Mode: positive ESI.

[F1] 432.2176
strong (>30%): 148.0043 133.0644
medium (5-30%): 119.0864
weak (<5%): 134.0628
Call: A weak lead: FA 20:5 amide of taurine, C22H35NO4S, [M+Na]+. This ion alone may not settle the call. Confidence 0.60. RT = 6.6 min.
Peaks:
148.0043: C2H7NNaO3S+
134.0628: C5H12NOS+
133.0644: C9H9O+
119.0864: C9H11+

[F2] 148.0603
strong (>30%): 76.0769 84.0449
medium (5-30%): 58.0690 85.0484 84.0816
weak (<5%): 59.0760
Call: Likely formula C5H9NO4 ([M+H]+, ion C5H10NO4+). RT = 0.3 min

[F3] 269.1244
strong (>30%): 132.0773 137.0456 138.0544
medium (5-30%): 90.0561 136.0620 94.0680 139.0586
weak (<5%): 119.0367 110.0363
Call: Tentative composition C11H17N4O4+. Confidence 0.73. RT = 0.3 min.
Peaks:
138.0544: C7H8NO2+
137.0456: C5H5N4O+
132.0773: C4H10N3O2+

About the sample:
Source given for the study: food metagenome
Instrument: maXis
Sample metadata: material: Herring_raw; method: C18 reverse phase UHPLC, ESI positive, Bruker maXis impact HD; setting: solid material, frozen; extract: ethanol-water (19:1)
Project: GFOP - Food - Beverage - Data set 1
Keywords: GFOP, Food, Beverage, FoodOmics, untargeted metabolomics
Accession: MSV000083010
